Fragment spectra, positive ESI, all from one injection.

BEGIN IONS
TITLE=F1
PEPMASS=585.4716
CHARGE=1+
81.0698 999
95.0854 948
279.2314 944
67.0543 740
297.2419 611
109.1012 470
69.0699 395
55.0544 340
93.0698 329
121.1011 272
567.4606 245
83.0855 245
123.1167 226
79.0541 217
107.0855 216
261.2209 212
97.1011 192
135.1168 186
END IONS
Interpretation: Losses from the precursor: H2O to 567.4606. Assigned ions: 95.0854 C7H11+, 81.0698 C6H9+. Ion formula probably C34H65O7+. Retention time: 465 s.

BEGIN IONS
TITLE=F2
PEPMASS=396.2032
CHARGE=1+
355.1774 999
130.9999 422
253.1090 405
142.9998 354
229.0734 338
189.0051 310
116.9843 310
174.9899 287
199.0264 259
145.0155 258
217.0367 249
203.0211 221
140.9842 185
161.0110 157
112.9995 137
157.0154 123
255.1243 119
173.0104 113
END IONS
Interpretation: No annotation. Retention time: 446 s.

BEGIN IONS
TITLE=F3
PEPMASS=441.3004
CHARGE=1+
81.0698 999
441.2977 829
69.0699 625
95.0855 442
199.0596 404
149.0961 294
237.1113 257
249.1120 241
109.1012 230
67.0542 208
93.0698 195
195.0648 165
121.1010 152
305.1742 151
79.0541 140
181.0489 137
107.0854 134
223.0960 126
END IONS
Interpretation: Assigned ions: 95.0855 C7H11+, 81.0698 C6H9+, 69.0699 C5H9+. C28H41O4+; most likely C28H40O4 as [M+H]+. No structure assigned. Retention time: 451 s.
Ranked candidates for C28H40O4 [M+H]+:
CC(C)=CCCC(C)=CCC1(CC=C(C)C)C(=O)C(CC=C(C)C)=C(O)C(C(=O)O)=C1C (5%)
CC(=O)C1=C(O)C2(CC=C(C)C)CC(CC=C(C)C)C(C)(C)C(CC=C(C)C)(C1=O)C2=O (4%)
CC(C)=CCC(=O)C1=C(O)C2(C)CC(CC=C(C)C)C(C)(C)C(CC=C(C)C)(C1=O)C2=O (4%)
CC(=O)c1c(O)cc(OCC=C(C)CCC=C(C)C)c(CC=C(C)CCC=C(C)C)c1O (3%)
something else (84%)

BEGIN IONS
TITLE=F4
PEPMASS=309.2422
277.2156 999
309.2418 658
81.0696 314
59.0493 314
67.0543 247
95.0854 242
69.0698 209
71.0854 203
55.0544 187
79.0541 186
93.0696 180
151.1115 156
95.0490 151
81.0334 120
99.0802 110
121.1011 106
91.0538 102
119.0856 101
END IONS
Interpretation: Losses from the precursor: CH4O to 277.2156. Tentatively the lipid FA 18:3;O methyl ester (C19H32O3, [M+H]+). Retention time: 459 s.

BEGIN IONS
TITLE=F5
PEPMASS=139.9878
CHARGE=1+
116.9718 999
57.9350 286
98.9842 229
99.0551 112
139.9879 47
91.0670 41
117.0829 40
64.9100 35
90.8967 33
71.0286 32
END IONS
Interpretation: Likely inorganic or metal-containing ion. This scan alone may not settle the call. Retention time: 467 s.

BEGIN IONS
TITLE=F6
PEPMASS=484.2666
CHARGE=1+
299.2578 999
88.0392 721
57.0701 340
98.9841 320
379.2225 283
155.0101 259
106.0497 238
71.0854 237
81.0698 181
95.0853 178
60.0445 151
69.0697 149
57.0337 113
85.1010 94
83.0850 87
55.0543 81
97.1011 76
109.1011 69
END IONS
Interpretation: Tentatively the lipid LPS 15:0 (C21H42NO9P, [M+H]+). Retention time: 444 s.

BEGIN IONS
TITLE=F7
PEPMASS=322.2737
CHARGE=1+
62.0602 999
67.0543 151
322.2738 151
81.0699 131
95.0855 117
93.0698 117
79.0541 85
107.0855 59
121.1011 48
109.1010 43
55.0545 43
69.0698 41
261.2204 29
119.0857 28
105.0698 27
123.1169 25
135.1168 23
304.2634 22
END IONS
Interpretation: Fragment formulas: 95.0855 C7H11+, 81.0699 C6H9+, 67.0543 C5H7+, 62.0602 C2H8NO+. Tentatively the lipid NAE 18:3 (C20H35NO2, [M+H]+). Retention time: 454 s.

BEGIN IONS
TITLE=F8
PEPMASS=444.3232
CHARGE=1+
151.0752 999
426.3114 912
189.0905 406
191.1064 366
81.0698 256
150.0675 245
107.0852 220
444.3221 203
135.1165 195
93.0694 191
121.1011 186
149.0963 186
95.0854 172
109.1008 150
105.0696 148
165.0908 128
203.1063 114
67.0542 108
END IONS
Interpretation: Small ions: 135.1165 C10H15+, 107.0852 C8H11+, 81.0698 C6H9+. Formula candidates: C24H47NO4P+ (97% of fragment height); C26H42N3O3+ (97% of fragment height). The first would be C24H46NO4P as [M+H]+. Retention time: 467 s.

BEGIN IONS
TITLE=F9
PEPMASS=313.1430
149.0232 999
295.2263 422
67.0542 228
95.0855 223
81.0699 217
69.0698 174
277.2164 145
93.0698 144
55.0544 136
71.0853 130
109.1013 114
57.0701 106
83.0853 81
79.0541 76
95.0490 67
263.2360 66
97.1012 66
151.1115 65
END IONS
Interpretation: C19H21O4+; most likely C19H20O4 as [M+H]+. No structure assigned. Retention time: 450 s.

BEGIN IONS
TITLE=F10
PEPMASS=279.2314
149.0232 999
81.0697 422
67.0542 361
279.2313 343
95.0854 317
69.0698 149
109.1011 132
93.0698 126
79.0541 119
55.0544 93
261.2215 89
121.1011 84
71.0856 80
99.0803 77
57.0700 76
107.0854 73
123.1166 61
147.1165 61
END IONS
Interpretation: The ion is C18H31O2+. Likely class: Fatty Acyls. Retention time: 460 s.

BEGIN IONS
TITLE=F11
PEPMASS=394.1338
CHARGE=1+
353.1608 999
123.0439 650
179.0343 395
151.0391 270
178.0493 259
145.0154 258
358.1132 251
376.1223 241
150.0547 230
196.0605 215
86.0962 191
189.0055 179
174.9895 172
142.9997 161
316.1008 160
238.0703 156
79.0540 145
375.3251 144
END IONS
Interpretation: Losses from the precursor: H2O to 376.1223, 2 H2O to 358.1132. C15H24NO11+; most likely C15H23NO11 as [M+H]+. No structure assigned. Retention time: 455 s.
Ranked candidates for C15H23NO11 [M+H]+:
CC(=O)NC1C(O)CC(O)(C(=O)O)OC1C(OC(C)=O)C(O)COC(C)=O (29%)
CC(=O)NC(C(O)CC(=O)C(=O)O)C(O)C(OC(C)=O)C(O)COC(C)=O (10%)
CC(=O)NC1C(O)CC(O)(C(=O)O)OC1C(O)C(COC(C)=O)OC(C)=O (7%)
CC(=O)OCC(O)C(O)C1OC(O)(C(=O)O)C(C(C)=O)C(OC(C)=O)C1N (5%)
something else (49%)

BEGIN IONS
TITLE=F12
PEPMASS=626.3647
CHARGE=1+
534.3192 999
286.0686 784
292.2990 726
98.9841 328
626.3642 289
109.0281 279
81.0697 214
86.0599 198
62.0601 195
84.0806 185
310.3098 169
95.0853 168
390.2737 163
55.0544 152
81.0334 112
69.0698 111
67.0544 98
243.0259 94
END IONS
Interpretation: Ion formula probably C29H57NO11P+. Retention time: 461 s.

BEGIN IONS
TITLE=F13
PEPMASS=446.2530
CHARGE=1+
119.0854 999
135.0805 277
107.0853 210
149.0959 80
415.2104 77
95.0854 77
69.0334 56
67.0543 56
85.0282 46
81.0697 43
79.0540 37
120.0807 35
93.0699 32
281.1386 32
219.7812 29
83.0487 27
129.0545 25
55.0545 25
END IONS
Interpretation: C25H36NO6+; most likely C25H32O6 as [M+NH4]+. No structure assigned. Retention time: 443 s.
Ranked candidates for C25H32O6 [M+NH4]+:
Cc1ccc(C2OC(C(O)CO)C3OC(c4ccc(C)c(C)c4)OC(C)C3O2)cc1C (13%)
Cc1ccc(C2OC3COC(c4ccc(C(C)C)cc4)OC3C(C(O)CO)O2)cc1C (9%)
Cc1ccc(C2OCC3OC(c4ccc(C(C)C)cc4)OC(C(O)CO)C3O2)cc1C (5%)
something else (73%)

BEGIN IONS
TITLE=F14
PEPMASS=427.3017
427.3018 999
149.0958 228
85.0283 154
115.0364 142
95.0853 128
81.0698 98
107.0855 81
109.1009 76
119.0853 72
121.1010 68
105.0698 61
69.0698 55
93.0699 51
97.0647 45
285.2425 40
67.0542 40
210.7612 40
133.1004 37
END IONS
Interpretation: Small ions: 149.0958 C10H13O+, 95.0853 C7H11+, 85.0283 C4H5O2+. Retention time: 453 s.

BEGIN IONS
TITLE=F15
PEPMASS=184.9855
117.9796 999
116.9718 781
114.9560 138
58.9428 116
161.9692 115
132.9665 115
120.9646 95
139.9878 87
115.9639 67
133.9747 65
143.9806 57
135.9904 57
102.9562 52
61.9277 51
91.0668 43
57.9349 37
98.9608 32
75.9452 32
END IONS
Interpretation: Likely inorganic or metal-containing ion. Retention time: 447 s.

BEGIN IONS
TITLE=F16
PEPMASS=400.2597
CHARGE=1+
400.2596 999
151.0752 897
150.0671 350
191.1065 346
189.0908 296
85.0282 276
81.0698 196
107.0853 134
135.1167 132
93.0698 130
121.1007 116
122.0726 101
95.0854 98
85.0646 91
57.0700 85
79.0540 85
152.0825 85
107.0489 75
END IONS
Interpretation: Formula candidates: C21H39NO4P+ (100% of fragment height); C23H34N3O3+ (100% of fragment height). The first would be C21H38NO4P as [M+H]+. If C21H39NO4P+: fragment formulas: 135.1167 C10H15+, 107.0853 C8H11+, 93.0698 C7H9+, 81.0698 C6H9+. Retention time: 456 s.

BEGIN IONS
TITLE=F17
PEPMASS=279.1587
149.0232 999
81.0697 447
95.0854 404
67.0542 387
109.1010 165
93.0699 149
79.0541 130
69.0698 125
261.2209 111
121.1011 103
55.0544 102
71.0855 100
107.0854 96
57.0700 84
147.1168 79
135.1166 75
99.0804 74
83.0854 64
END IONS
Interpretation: [M+H]+ of C16H22O4; a weak lead is Dibutyl phthalate, CCCCOC(=O)c1ccccc1C(=O)OCCCC or something close to it. Likely class: Benzene and substituted derivatives. Retention time: 462 s.
Ranked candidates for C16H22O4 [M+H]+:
Dibutyl phthalate, CCCCOC(=O)c1ccccc1C(=O)OCCCC (65%)
Diisobutyl phthalate, CC(C)COC(=O)c1ccccc1C(=O)OCC(C)C (6%)
something else (29%)

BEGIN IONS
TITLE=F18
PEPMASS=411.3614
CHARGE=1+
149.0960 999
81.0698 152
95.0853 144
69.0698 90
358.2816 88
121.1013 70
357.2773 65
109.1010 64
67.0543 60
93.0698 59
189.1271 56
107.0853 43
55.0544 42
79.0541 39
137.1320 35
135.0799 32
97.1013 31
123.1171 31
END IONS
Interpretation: C29H47O+; most likely C29H46O as [M+H]+. No structure assigned. Likely class: Prenol lipids. Retention time: 459 s.
Ranked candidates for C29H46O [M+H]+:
CC(C)=CCCC(C)CCCC(C)=CCCC1(C)CCc2cc(C)c(C)c(C)c2O1 (13%)
CC(C)=CCCC(C)=CCCC(C)CCCC1(C)CCc2c(C)cc(C)c(C)c2O1 (in silico) (7%)
something else (80%)

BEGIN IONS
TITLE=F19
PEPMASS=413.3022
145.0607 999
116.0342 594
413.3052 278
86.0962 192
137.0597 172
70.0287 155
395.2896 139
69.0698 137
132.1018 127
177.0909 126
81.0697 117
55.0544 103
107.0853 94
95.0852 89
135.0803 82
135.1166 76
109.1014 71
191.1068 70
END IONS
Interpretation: Ion formula probably C22H41N2O5+. This scan alone may not settle the call. Retention time: 452 s.

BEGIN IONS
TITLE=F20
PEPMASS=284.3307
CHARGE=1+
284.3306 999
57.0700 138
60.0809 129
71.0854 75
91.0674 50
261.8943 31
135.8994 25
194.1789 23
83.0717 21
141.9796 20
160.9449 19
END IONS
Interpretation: The ion is C19H42N+. Likely class: Organonitrogen compounds. This scan alone may not settle the call. Retention time: 443 s.

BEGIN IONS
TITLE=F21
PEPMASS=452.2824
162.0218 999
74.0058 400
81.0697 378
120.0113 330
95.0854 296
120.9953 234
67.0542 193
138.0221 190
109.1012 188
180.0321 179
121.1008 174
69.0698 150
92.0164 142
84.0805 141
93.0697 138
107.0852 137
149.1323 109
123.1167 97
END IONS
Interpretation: Tentatively CC(=O)NC(CS(=O)CC=C(C)CCC=C(C)CCC=C(C)CCC=C(C)C)C(=O)O (C25H41NO4S, [M+H]+). Retention time: 466 s.
Ranked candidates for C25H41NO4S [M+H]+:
CC(=O)NC(CS(=O)CC=C(C)CCC=C(C)CCC=C(C)CCC=C(C)C)C(=O)O (52%)
something else (48%)

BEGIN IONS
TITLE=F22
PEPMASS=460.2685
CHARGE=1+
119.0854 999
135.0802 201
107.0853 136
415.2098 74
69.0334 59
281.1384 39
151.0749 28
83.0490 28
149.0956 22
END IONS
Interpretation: Ion formula probably C26H38NO6+. This scan alone may not settle the call. Retention time: 444 s.

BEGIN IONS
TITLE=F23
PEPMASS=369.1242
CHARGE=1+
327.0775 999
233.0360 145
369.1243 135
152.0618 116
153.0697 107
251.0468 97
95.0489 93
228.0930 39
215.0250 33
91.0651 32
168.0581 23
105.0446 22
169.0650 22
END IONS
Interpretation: Losses from the precursor: C3H6 to 327.0775. Fragments: 327.0775 C18H16O4P+, 251.0468 C12H12O4P+, 233.0360 C12H10O3P+, 153.0697 C12H9+. [M+H]+ of C21H21O4P; a weak lead is diphenyl (4-propan-2-ylphenyl) phosphate, CC(C)c1ccc(OP(=O)(Oc2ccccc2)Oc2ccccc2)cc1 or something close to it. Likely class: Organic phosphoric acids and derivatives. Retention time: 469 s.
Ranked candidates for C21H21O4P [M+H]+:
2-Isopropylphenyl diphenyl phosphate, CC(C)c1ccccc1OP(=O)(Oc1ccccc1)Oc1ccccc1 (30%)
diphenyl (4-propan-2-ylphenyl) phosphate, CC(C)c1ccc(OP(=O)(Oc2ccccc2)Oc2ccccc2)cc1 (19%)
diphenyl (3-propan-2-ylphenyl) phosphate, CC(C)c1cccc(OP(=O)(Oc2ccccc2)Oc2ccccc2)c1 (3%)
something else (48%)

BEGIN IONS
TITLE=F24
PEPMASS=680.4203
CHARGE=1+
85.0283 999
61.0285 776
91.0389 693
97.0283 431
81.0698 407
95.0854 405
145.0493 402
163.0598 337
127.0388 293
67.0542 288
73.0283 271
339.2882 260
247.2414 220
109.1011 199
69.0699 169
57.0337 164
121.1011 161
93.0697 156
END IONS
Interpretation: Ion formula probably C33H62NO13+. Retention time: 449 s.

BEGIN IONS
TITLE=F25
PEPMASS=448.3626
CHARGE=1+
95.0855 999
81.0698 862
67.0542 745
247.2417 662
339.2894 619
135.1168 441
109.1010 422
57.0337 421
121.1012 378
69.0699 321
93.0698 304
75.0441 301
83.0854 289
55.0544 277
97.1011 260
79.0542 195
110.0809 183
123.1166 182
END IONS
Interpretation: [M+NH4]+ of C24H46O6; a weak lead is Diglyceryl monooleate, CCCCCCCCC=CCCCCCCCC(=O)OCC(O)COCC(O)CO or something close to it. Likely class: Glycerolipids. Retention time: 464 s.
Ranked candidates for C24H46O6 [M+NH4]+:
Diglyceryl monooleate, CCCCCCCCC=CCCCCCCCC(=O)OCC(O)COCC(O)CO (28%)
[2-(2,3-dihydroxypropoxy)-3-hydroxypropyl] octadec-9-enoate, CCCCCCCCC=CCCCCCCCC(=O)OCC(CO)OCC(O)CO (9%)
CCCCCCCCC=CCCCCCCCC(=O)OC(CO)COCC(O)CO (6%)
something else (57%)

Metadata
Sample origin: Mus musculus
Mass spectrometer: Q Exactive
Material: feces
Extract: 70% methanol
Genotype: heterozygous Baat knockout
Title: BAAT knockout mouse metabolome
Repository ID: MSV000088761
